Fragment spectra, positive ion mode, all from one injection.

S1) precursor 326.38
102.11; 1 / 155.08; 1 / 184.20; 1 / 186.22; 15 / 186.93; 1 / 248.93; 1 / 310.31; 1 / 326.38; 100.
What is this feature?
[M]+ of C22H48N; a weak lead is Didecyl-dimethylammonium, CCCCCCCCCC[N+](C)(C)CCCCCCCCCC or something close to it. Class: Organonitrogen compounds. Estimated probability 0.62. Elutes at 246 s.
Candidates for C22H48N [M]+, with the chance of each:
  Didecyl-dimethylammonium, CCCCCCCCCC[N+](C)(C)CCCCCCCCCC (62%)
  something else (38%)

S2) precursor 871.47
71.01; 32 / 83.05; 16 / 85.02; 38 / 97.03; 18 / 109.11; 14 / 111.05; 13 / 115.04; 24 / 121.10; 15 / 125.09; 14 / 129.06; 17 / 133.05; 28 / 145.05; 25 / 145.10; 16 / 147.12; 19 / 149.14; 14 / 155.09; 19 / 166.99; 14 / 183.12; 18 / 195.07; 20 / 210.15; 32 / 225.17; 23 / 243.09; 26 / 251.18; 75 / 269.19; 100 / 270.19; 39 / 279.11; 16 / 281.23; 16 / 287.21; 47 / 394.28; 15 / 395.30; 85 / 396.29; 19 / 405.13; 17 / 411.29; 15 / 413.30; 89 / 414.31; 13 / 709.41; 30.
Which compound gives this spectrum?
Likely formula C44H70O17 ([M+H]+, ion C44H71O17+). Class: Steroids and steroid derivatives. Estimated probability 0.78. Elutes at 203 s.
Candidates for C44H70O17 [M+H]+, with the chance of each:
  Spicatoside A, CC1CCC2(OC1)OC1CC3C4CC=C5CC(O)CC(OC6OC(C)C(O)C(OC7OCC(O)C(O)C7O)C6OC6OC(CO)C(O)C(O)C6O)C5(C)C4CCC3(C)C1C2C (8%)
  CC1CCC2(OC1)OC1CC3C4CC=C5CC(OC6OC(CO)C(OC7OC(CO)C(O)C7O)C(OC7OC(C)C(O)C(O)C7O)C6O)CCC5(C)C4CCC3(C)C1(O)C2C (6%)
  PolyphyllinH, CC1CCC2(OC1)OC1CC3C4CC=C5CC(OC6OC(CO)C(OC7OC(CO)C(O)C7O)C(O)C6OC6OC(C)C(O)C(O)C6O)CCC5(C)C4CCC3(C)C1(O)C2C (3%)
  17-Hydroxy sprengerinin C, CC1CCC2(OC1)OC1CC3C4CC=C5CC(OC6OC(CO)C(OC7OCC(O)C(O)C7O)C(O)C6OC6OC(C)C(O)C(O)C6O)CCC5(C)C4CCC3(C)C1(O)C2C (3%)
  something else (80%)

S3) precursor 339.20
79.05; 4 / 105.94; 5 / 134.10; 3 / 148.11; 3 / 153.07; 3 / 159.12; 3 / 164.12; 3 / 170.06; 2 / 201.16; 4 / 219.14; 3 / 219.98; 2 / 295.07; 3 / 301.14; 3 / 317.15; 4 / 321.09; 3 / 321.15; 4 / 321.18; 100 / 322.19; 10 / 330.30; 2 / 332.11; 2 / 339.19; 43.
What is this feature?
Tentative composition C20H28NaO3+. This ion alone may not settle the call. Estimated probability 0.84. Elutes at 223 s.

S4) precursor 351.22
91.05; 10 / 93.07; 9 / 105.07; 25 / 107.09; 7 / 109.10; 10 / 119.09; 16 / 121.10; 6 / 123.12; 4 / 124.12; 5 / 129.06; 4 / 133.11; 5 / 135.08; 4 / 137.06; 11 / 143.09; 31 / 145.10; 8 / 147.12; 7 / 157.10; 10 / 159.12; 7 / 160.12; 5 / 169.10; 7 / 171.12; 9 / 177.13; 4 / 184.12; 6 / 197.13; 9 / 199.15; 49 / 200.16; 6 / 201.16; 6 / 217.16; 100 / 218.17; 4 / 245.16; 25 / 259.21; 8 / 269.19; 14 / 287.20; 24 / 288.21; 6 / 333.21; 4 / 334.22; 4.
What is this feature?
Tentative composition C20H31O5+. Estimated probability 0.83. Elutes at 186 s.

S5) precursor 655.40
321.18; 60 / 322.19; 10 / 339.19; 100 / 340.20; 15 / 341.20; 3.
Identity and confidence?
Tentative composition C40H56NaO6+. Estimated probability 0.75. Elutes at 223 s.

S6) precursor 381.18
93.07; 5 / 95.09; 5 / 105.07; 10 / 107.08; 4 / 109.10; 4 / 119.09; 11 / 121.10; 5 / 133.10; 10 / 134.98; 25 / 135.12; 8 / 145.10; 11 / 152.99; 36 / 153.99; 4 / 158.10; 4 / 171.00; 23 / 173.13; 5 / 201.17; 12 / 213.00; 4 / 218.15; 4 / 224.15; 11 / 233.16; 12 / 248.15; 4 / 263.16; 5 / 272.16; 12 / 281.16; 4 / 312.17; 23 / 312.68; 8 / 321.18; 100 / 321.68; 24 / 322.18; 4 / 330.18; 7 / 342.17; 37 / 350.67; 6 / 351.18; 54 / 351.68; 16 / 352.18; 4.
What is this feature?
Tentative composition C22H25N2O4+. Estimated probability 0.59. Elutes at 214 s.

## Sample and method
Mass spectrometer: Maxis II HD Bruker q-TOF
Run type: standard
Data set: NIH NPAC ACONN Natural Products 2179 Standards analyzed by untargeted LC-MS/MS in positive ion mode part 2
